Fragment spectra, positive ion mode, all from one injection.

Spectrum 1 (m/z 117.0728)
strong (>30%): 75.0260 [C3H7S+ (loss of C3H6)]
medium (5-30%): 58.0654 59.0493 70.0650 73.0648 76.0255 88.0754 89.0596
weak (<5%): 80.0996 89.0417 [C4H9S+ (loss of C2H4)] 100.0649 100.1121 113.8498
Annotation: Ion C6H13S+, likely [M+H]+ of C6H12S; structure open. A better scan would help confirm this. Confidence 0.83. Retention time: 11.5 min.

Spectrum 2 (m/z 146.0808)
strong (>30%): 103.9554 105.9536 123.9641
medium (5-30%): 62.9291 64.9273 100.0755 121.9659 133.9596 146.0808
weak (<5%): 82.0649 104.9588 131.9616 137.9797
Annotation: Ion formula probably C6H12NO3+. Some main peaks are unassigned, so the spectrum may be mixed. Retention time: 11.6 min.

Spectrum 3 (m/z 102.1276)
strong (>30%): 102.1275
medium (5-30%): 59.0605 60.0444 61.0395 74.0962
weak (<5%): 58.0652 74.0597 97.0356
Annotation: Likely Triethylamine, CCN(CC)CC (C6H15N, [M+H]+). Retention time: 11.6 min.

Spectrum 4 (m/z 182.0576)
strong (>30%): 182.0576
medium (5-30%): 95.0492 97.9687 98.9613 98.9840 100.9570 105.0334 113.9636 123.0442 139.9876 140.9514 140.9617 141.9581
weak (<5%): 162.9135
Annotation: Ion formula probably C7H13KNO2+. This ion alone may not settle the call. Retention time: 11.7 min.

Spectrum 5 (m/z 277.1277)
strong (>30%): 157.0492 [C7H9O4+]
medium (5-30%): 115.0388 [C5H7O3+] 129.0183 [C5H5O4+]
weak (<5%): 99.1197 105.0180 [C3H5O4+] 111.0071 [C5H3O3+] 158.0523 185.0459 191.0217
Annotation: Likely Triethyl citrate, CCOC(=O)CC(O)(CC(=O)OCC)C(=O)OCC or a close isomer (C12H20O7, [M+H]+). Likely class: Carboxylic acids and derivatives. Confidence 0.80. Retention time: 11.7 min.
Candidates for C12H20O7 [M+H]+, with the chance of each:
- Triethyl citrate, CCOC(=O)CC(O)(CC(=O)OCC)C(=O)OCC, p=46%
- not listed, p=54%

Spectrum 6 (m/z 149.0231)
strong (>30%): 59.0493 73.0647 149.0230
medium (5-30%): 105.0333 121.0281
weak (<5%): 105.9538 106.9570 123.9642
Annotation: Composition C8H5O3+; not identified further. A better scan would help confirm this. Some main peaks are unassigned, so the spectrum may be mixed. Retention time: 11.7 min.

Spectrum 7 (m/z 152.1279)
strong (>30%): 73.0646 [C4H9O+ (loss of C2H9NO2)] 89.0595 [C4H9O2+ (loss of C2H9NO)] 115.9638 135.1013 [C6H15O3+ (loss of NH3)]
medium (5-30%): 78.9988 79.9965 83.9964 88.0041 89.0017 100.0136 117.0906 [C6H13O2+ (loss of H2O + NH3)] 117.9593 133.9742 138.9797
Annotation: [M+NH4]+ of C6H14O3; best candidate, uncertain: 2-(2-Ethoxyethoxy)ethanol, CCOCCOCCO. Likely class: Organooxygen compounds. Confidence 0.67. Retention time: 11.7 min.
Candidates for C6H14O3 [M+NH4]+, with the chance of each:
- 2-(2-Ethoxyethoxy)ethanol, CCOCCOCCO, p=67%
- not listed, p=33%

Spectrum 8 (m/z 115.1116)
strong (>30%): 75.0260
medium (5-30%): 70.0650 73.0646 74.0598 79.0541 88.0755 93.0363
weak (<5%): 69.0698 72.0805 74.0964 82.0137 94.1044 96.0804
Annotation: Ion C7H15O+, likely [M+H]+ of C7H14O; structure open. Some main peaks are unassigned, so the spectrum may be mixed. Retention time: 11.7 min.

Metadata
Listed for the study as a whole: Aspergillaceae sp., Meruliaceae sp.
Mass spectrometer: Q Exactive Plus
Extract: 50/50 methanol/water
Material: unwetted wood shavings
Project: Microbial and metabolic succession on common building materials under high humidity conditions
